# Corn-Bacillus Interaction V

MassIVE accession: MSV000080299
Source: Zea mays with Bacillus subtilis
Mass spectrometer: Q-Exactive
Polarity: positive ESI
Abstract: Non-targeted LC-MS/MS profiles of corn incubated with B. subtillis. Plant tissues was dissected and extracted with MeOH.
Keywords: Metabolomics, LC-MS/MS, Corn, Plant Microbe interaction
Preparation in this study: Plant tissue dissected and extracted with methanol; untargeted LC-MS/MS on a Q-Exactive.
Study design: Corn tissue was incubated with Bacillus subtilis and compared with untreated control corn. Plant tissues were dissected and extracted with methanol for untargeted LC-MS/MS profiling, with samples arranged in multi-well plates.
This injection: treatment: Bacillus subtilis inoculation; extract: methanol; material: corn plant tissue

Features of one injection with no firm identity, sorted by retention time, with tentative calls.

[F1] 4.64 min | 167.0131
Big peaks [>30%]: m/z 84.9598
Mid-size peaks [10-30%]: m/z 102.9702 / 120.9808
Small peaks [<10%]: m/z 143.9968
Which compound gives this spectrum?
Likely inorganic or metal-containing ion.

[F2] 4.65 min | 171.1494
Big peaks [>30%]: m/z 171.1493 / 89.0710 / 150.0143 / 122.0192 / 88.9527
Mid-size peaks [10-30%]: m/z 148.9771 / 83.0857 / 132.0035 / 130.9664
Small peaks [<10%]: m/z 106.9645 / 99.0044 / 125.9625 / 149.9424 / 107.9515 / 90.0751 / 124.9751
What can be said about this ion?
Tentative composition C9H19N2O+. The call may need more than this one scan.

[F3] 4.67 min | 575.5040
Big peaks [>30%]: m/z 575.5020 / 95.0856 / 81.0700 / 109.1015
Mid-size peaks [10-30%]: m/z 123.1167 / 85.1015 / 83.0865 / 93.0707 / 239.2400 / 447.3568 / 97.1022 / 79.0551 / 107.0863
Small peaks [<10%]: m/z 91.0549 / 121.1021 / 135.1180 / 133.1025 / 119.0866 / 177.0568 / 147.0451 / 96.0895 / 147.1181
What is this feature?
Tentative composition C37H67O4+. The call may need more than this one scan.
Annotated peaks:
m/z 79.0551 C6H7+
m/z 81.0700 C6H9+
m/z 83.0865 C6H11+
m/z 85.1015 C6H13+
m/z 91.0549 C7H7+
m/z 93.0707 C7H9+
m/z 95.0856 C7H11+
m/z 97.1022 C7H13+
m/z 107.0863 C8H11+
m/z 109.1015 C8H13+
m/z 119.0866 C9H11+
m/z 121.1021 C9H13+
m/z 123.1167 C9H15+
m/z 147.0451 C9H7O2+
m/z 575.5020 precursor

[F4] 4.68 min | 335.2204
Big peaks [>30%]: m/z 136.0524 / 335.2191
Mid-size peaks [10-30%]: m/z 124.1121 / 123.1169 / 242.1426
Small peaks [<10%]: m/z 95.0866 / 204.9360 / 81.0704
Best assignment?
Fragments with one fitting formula: 124.1121 C8H14N+, 123.1169 C9H15+, 81.0704 C6H9+.

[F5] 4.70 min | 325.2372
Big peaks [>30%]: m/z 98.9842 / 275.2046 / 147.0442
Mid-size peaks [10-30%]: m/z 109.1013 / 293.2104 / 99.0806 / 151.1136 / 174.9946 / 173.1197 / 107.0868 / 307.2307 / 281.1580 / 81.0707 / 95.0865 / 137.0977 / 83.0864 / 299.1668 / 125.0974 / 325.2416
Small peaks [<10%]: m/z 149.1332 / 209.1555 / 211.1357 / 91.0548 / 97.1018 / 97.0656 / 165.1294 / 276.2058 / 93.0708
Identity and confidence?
Composition C19H33O4+; not identified further. A better scan would help confirm this. Some main peaks are unassigned, so the spectrum may be mixed.

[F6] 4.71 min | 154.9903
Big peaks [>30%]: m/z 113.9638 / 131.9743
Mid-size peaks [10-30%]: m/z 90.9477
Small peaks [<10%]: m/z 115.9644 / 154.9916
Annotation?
Likely inorganic or metal-containing ion.

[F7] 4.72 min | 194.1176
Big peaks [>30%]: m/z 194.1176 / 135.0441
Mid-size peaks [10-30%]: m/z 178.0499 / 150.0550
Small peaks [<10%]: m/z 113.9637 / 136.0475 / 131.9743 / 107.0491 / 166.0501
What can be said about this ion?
Ion C11H16NO2+, likely [M+H]+ of C11H15NO2; structure open.
Annotated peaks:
m/z 107.0491 C7H7O+
m/z 135.0441 C8H7O2+
m/z 150.0550 C8H8NO2+
m/z 194.1176 precursor

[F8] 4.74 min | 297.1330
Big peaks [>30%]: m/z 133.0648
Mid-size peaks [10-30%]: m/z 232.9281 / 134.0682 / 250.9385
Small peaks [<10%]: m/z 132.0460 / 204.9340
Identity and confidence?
Ion C15H21O6+, likely [M+H]+ of C15H20O6; structure open.
Annotated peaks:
m/z 133.0648 C9H9O+

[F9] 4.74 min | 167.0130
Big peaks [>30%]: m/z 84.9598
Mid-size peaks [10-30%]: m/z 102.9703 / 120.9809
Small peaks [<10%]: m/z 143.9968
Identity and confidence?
Likely inorganic or metal-containing ion.

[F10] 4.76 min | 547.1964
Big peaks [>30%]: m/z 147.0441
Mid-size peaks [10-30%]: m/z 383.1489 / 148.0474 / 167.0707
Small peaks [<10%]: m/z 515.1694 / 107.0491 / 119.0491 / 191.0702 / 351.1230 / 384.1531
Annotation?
Ion C31H31O9+, likely [M+H]+ of C31H30O9; structure open.
Annotated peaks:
m/z 107.0491 C7H7O+
m/z 119.0491 C8H7O+
m/z 147.0441 C9H7O2+
m/z 167.0707 C9H11O3+
m/z 191.0702 C11H11O3+
m/z 351.1230 C21H19O5+
m/z 383.1489 C22H23O6+
m/z 515.1694 C30H27O8+

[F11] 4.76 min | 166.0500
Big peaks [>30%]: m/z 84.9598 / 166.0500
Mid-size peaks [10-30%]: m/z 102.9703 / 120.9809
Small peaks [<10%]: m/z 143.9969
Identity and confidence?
Reads as calcium adduct ion (CaC2H12N3O3+).

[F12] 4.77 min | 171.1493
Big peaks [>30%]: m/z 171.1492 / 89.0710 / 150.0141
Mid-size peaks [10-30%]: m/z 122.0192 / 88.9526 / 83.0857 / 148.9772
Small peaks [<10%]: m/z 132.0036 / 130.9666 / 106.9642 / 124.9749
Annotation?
Tentative composition C9H19N2O+. A better scan would help confirm this.

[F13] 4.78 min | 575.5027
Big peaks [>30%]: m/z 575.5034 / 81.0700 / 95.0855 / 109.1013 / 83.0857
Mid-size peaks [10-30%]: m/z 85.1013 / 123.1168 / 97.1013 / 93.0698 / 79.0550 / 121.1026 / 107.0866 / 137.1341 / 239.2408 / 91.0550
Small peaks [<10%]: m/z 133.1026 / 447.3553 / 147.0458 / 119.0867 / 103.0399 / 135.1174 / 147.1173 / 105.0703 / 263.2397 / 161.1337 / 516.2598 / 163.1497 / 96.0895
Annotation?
Tentative composition C37H67O4+. The call may need more than this one scan.
Annotated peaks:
m/z 79.0550 C6H7+
m/z 81.0700 C6H9+
m/z 83.0857 C6H11+
m/z 85.1013 C6H13+
m/z 91.0550 C7H7+
m/z 93.0698 C7H9+
m/z 95.0855 C7H11+
m/z 97.1013 C7H13+
m/z 103.0399 C4H7O3+
m/z 105.0703 C8H9+
m/z 109.1013 C8H13+
m/z 123.1168 C9H15+
m/z 135.1174 C10H15+
m/z 147.1173 C11H15+
m/z 575.5034 precursor

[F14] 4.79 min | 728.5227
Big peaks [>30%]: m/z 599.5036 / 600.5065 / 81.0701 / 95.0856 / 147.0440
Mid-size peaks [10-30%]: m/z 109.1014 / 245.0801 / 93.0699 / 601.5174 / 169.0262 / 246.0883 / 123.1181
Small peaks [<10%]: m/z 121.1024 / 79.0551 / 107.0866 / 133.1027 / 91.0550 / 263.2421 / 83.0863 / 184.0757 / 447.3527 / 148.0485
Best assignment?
Tentative composition C40H75NO8P+.
Ranked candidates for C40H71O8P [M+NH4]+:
CCCCCC=CCC=CCCCCCCCC(=O)OCC(COP(=O)(O)OC)OC(=O)CCCCCCCC=CCC=CCCCCC, p=0.13
not listed, p=0.87
Annotated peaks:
m/z 79.0551 C6H7+
m/z 81.0701 C6H9+
m/z 83.0863 C6H11+
m/z 91.0550 C7H7+
m/z 93.0699 C7H9+
m/z 95.0856 C7H11+
m/z 109.1014 C8H13+
m/z 147.0440 C9H7O2+
m/z 169.0262 C4H10O5P+
m/z 184.0757 C12H10NO+
m/z 245.0801 C14H13O4+
m/z 246.0883 C10H17NO4P+
m/z 599.5036 C39H67O4+
m/z 601.5174 C39H69O4+

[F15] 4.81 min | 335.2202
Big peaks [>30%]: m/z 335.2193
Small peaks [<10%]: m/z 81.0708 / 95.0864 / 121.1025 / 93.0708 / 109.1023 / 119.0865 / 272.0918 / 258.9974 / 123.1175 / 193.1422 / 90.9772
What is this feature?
Ion C18H32NaO4+, likely [M+Na]+ of C18H32O4; structure open. A better scan would help confirm this.
Annotated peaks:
m/z 81.0708 C6H9+
m/z 93.0708 C7H9+
m/z 95.0864 C7H11+
m/z 119.0865 C9H11+
m/z 123.1175 C9H15+
m/z 335.2193 precursor

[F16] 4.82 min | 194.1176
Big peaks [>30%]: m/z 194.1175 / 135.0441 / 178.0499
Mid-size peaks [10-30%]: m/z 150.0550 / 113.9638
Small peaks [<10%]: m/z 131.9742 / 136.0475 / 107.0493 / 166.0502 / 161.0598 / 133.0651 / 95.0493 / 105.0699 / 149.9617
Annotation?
Ion C11H16NO2+, likely [M+H]+ of C11H15NO2; structure open.
Annotated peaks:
m/z 95.0493 C6H7O+
m/z 105.0699 C8H9+
m/z 107.0493 C7H7O+
m/z 133.0651 C9H9O+
m/z 135.0441 C8H7O2+
m/z 150.0550 C8H8NO2+
m/z 194.1175 precursor

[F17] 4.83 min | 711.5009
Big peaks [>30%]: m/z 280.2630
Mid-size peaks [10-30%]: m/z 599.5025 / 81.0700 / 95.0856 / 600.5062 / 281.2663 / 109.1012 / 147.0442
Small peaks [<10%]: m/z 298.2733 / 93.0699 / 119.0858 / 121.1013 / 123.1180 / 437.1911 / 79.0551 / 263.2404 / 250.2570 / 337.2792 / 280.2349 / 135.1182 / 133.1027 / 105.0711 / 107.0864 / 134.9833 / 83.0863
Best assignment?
Tentative composition C40H72O8P+. A better scan would help confirm this. Some main peaks are unassigned, so the spectrum may be mixed.

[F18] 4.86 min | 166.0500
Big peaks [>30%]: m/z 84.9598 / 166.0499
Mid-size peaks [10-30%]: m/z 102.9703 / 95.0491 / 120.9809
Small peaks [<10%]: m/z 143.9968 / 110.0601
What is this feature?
Reads as calcium adduct ion (CaC2H12N3O3+).

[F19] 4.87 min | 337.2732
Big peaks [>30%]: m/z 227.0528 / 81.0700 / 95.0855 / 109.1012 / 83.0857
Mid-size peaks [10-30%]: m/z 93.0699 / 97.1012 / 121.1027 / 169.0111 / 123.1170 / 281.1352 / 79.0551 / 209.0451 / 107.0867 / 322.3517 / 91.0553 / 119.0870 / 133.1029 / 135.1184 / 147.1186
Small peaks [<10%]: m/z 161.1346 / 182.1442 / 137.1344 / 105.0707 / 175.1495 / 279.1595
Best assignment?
Fragments with one fitting formula: 123.1170 C9H15+, 109.1012 C8H13+, 97.1012 C7H13+, 95.0855 C7H11+, 93.0699 C7H9+, 83.0857 C6H11+, 81.0700 C6H9+, 79.0551 C6H7+.
